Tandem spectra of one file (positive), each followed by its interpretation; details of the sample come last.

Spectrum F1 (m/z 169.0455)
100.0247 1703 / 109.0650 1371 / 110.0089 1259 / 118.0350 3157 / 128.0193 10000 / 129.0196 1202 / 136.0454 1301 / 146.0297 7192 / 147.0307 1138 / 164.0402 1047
Likely magnesium adduct ion: MgC5H9N2O3+. A better scan would help confirm this. RT 0.2 min.

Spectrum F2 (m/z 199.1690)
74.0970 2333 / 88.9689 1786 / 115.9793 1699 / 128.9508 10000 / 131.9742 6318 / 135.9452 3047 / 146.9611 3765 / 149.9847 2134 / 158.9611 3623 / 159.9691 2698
Likely formula C12H22O2 ([M+H]+, ion C12H23O2+). Some main peaks are unassigned, so the spectrum may be mixed. RT 0.3 min.

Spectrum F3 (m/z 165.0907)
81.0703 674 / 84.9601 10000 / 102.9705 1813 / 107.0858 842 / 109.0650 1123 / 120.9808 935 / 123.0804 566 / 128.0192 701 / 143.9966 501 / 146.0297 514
Ion formula C10H13O2+; adduct and structure open. Some main peaks are unassigned, so the spectrum may be mixed. RT 0.3 min.

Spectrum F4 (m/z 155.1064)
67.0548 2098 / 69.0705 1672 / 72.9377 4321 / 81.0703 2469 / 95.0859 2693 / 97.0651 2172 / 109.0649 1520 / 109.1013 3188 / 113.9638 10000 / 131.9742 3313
Losses from the precursor: CH2O2 to 109.1013, C2H6O to 109.0649, C2H4O2 to 95.0859. Low-mass fragments fit 109.1013 C8H13+, 109.0649 C7H9O+, 97.0651 C6H9O+, 95.0859 C7H11+, 81.0703 C6H9+, 69.0705 C5H9+, 67.0548 C5H7+. RT 0.4 min.

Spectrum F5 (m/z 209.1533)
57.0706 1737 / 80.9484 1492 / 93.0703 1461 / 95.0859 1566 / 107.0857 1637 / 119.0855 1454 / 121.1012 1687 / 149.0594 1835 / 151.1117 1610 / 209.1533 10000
Low-mass fragments fit 151.1117 C10H15O+, 121.1012 C9H13+, 119.0855 C9H11+, 107.0857 C8H11+, 95.0859 C7H11+, 93.0703 C7H9+. RT 0.5 min.

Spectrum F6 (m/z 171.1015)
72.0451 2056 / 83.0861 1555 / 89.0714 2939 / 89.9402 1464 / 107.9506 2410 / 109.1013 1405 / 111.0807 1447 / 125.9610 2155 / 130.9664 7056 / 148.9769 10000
Likely formula C9H14O3 ([M+H]+, ion C9H15O3+). Some main peaks are unassigned, so the spectrum may be mixed. RT 0.9 min.

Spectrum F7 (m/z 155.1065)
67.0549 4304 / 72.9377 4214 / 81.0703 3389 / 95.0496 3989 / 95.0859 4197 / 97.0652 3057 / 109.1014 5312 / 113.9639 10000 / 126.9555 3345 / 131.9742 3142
Losses from the precursor: CH2O2 to 109.1014, C2H4O2 to 95.0859. Low-mass fragments fit 109.1014 C8H13+, 97.0652 C6H9O+, 95.0859 C7H11+, 95.0496 C6H7O+, 81.0703 C6H9+, 67.0549 C5H7+. RT 1.2 min.

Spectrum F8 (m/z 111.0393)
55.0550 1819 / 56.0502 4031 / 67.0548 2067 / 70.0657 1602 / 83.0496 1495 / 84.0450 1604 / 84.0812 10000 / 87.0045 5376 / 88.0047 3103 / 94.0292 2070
No confident match or formula. RT 1.3 min.

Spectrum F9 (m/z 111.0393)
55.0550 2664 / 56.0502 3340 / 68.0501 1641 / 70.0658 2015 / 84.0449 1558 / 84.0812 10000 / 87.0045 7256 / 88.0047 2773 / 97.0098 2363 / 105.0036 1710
Not annotated. RT 1.8 min.

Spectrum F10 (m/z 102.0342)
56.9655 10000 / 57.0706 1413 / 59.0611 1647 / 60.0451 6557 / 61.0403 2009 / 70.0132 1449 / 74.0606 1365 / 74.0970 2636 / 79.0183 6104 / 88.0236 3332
No confident match or formula. RT 2.4 min.

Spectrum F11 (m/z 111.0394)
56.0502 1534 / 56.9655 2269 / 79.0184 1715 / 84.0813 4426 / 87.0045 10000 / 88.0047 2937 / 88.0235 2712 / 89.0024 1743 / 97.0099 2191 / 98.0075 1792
No confident match or formula. RT 2.6 min.

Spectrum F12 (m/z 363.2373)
81.0703 1960 <C6H9+> / 87.0445 1447 <C4H7O2+> / 90.9771 5332 / 109.0650 4185 <C7H9O+> / 123.0805 3721 <C8H11O+> / 158.9639 2120 / 237.1482 1488 / 273.1843 1718 / 291.1951 10000 <C18H27O3+> / 292.1987 2406
Likely formula C18H34O7 ([M+H]+, ion C18H35O7+). RT 2.8 min.

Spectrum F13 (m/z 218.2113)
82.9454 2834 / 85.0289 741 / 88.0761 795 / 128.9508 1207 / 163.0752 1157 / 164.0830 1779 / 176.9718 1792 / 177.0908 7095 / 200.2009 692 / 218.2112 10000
Tentative composition C12H28NO2+. The call may need more than this one scan. Some main peaks are unassigned, so the spectrum may be mixed. RT 2.8 min.

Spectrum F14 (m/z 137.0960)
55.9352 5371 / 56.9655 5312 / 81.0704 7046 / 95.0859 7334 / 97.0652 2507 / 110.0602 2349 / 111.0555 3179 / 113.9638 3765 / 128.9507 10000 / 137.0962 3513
Likely formula C9H12O ([M+H]+, ion C9H13O+). Some main peaks are unassigned, so the spectrum may be mixed. RT 3.0 min.

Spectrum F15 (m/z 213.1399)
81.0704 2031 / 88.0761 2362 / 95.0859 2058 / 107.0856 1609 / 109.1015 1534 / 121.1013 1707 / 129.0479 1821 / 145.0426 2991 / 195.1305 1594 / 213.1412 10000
Losses from the precursor: H2O to 195.1305. Low-mass fragments fit 121.1013 C9H13+, 109.1015 C8H13+, 107.0856 C8H11+, 95.0859 C7H11+, 81.0704 C6H9+. RT 3.0 min.

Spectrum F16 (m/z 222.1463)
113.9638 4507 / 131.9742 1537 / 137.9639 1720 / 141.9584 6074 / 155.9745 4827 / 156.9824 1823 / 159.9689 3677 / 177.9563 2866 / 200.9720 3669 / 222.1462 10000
Reads as inorganic or metal-containing ion. A better scan would help confirm this. RT 3.0 min.

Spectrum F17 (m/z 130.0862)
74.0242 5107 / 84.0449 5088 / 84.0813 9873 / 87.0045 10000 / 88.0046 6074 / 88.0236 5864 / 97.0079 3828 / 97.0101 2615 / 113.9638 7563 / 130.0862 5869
Likely formula C6H11NO2 ([M+H]+, ion C6H12NO2+). Some main peaks are unassigned, so the spectrum may be mixed. RT 3.1 min.

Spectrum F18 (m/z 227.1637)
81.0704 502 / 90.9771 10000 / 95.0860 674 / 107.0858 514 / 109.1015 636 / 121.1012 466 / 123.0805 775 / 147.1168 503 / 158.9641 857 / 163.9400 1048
Ion formula C13H23O3+; adduct and structure open. Some main peaks are unassigned, so the spectrum may be mixed. RT 3.3 min.

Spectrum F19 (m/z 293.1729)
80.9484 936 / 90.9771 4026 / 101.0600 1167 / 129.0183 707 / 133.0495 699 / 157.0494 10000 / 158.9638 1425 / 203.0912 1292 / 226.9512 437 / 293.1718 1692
Low-mass fragments fit 129.0183 C5H5O4+, 101.0600 C5H9O2+. RT 3.3 min.

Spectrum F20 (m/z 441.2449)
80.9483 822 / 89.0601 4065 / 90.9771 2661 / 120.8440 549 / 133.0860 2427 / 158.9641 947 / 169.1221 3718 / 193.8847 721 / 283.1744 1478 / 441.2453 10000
Low-mass fragments fit 133.0860 C6H13O3+, 89.0601 C4H9O2+. Possible markers: 133.0860 (polyethylene glycol unit), 89.0601 (polyethylene glycol unit). RT 3.3 min.

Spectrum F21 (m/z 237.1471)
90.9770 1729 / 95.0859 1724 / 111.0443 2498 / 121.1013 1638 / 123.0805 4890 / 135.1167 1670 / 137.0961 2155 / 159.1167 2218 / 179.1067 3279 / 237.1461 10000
Low-mass fragments fit 159.1167 C12H15+, 137.0961 C9H13O+, 135.1167 C10H15+, 123.0805 C8H11O+, 121.1013 C9H13+, 111.0443 C6H7O2+, 95.0859 C7H11+. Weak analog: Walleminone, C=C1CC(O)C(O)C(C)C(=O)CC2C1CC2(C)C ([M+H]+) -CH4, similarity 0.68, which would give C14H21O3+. RT 3.4 min.

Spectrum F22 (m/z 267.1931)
80.9484 2859 / 81.0704 1674 <C6H9+> / 95.0859 1678 <C7H11+> / 107.0858 1276 <C8H11+> / 109.0650 1289 <C7H9O+> / 109.1015 1552 <C8H13+> / 123.0805 1910 <C8H11O+> / 132.9872 1050 / 169.0858 1182 / 267.1927 10000 <C14H28NaO3+ precursor>
Tentative composition C14H28NaO3+. Another ion of the same compound would help confirm this. RT 3.5 min.

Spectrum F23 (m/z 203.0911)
84.9603 2948 / 87.0446 4526 <C4H7O2+> / 90.9772 3564 / 105.0187 4791 <C3H5O4+> / 125.0057 5531 / 129.0180 5705 <C5H5O4+> / 133.0494 10000 <C5H9O4+> / 157.0491 7228 <C7H9O4+> / 162.0078 2430 / 186.0494 6358
Tentative composition C9H15O5+. RT 3.6 min.

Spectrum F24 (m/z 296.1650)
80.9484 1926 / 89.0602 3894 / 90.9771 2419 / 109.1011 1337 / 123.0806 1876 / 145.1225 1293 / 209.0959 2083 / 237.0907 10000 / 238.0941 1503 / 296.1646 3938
Low-mass fragments fit 145.1225 C8H17O2+, 123.0806 C8H11O+, 109.1011 C8H13+, 89.0602 C4H9O2+. Possible markers: 89.0602 (polyethylene glycol unit). Ranked ion formulas (unconfirmed): C19H22NO2+ (score 0.39, explains 67%). RT 3.7 min.

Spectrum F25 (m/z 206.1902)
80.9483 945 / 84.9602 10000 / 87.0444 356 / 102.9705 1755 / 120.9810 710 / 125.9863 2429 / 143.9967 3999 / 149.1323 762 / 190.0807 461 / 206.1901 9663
Tentative composition C14H24N+. Another ion of the same compound would help confirm this. Some main peaks are unassigned, so the spectrum may be mixed. RT 3.8 min.

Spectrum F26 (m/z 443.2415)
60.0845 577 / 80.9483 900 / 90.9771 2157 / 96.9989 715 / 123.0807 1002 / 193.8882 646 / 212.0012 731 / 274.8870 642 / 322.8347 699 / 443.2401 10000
Tentative composition C21H40KO7+. Another ion of the same compound would help confirm this. RT 3.9 min.

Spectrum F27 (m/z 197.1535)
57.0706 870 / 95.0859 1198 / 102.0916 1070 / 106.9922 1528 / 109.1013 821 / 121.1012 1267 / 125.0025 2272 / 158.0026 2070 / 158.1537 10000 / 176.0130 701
Ion formula C12H21O2+; adduct and structure open. Some main peaks are unassigned, so the spectrum may be mixed. RT 3.9 min.

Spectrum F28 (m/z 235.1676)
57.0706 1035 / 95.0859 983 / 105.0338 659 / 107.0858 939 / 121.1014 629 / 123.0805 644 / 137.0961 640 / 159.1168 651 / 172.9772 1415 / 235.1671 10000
Low-mass fragments fit 159.1168 C12H15+, 137.0961 C9H13O+, 123.0805 C8H11O+, 121.1014 C9H13+, 107.0858 C8H11+, 95.0859 C7H11+. RT 3.9 min.

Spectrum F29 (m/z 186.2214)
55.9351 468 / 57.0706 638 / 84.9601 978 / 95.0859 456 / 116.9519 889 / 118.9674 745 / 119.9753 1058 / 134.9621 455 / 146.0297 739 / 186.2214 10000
Tentative composition C12H28N+. RT 4.0 min.

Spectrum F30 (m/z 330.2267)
80.9483 1659 / 90.9770 1553 / 95.0859 2325 <C7H11+> / 107.0857 1628 <C8H11+> / 109.1014 1569 <C8H13+> / 121.1012 1801 <C9H13+> / 149.0596 6504 <C9H9O2+> / 203.1064 10000 / 238.1584 1573 / 277.2160 1793
Tentative composition C17H32NO5+. RT 4.0 min.

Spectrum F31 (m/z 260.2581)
57.0706 330 <C4H9+> / 81.0704 338 <C6H9+> / 88.0761 666 <C4H10NO+> / 90.9771 1300 / 95.0859 463 <C7H11+> / 106.0864 345 <C4H12NO2+> / 109.1014 334 <C8H13+> / 113.0599 533 / 242.2475 604 <C15H32NO+> / 260.2580 10000 <C15H34NO2+ precursor>
Tentative composition C15H34NO2+. RT 4.0 min.
Candidates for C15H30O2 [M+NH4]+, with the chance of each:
Methyl tetradecanoate, CCCCCCCCCCCCCC(=O)OC, p=25%
Pentadecanoic acid, CCCCCCCCCCCCCCC(=O)O, p=11%
none of these, p=64%

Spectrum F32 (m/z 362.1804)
69.0341 10000 <C4H5O+> / 70.0374 489 / 80.9482 307 / 87.0445 422 <C4H7O2+> / 90.9770 1990 / 155.0700 1932 <C8H11O3+> / 156.0732 288 / 158.9639 865 / 250.1774 442 / 345.1530 391
Likely formula C16H24O8 ([M+NH4]+, ion C16H28NO8+). RT 4.1 min.
Candidates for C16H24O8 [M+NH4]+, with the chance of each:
CC1CC(=O)OC(C)CC(=O)OC(C)CC(=O)OC(C)CC(=O)O1, p=49%
CCC1OC(=O)C(CC)OC(=O)C(CC)OC(=O)C(CC)OC1=O, p=4%
none of these, p=47%

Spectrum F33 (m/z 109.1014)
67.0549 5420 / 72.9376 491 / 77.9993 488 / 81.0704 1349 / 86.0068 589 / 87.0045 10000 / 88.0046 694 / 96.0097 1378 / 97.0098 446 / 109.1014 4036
Ion formula C8H13+; adduct and structure open. A better scan would help confirm this. Some main peaks are unassigned, so the spectrum may be mixed. RT 4.1 min.

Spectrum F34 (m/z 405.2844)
81.0704 2113 <C6H9+> / 95.0859 2495 <C7H11+> / 113.0963 1718 <C7H13O+> / 121.1012 2231 <C9H13+> / 139.1116 2108 <C9H15O+> / 165.1272 2104 <C11H17O+> / 277.2158 10000 <C18H29O2+> / 278.2192 2313 / 295.2264 1804 <C18H31O3+> / 369.2630 1683 <C21H37O5+>
Tentatively the lipid MG 18:1;O3 (C21H40O7, [M+H]+). RT 4.1 min.

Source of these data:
Instrument: Q Exactive
Run type: blank
Title: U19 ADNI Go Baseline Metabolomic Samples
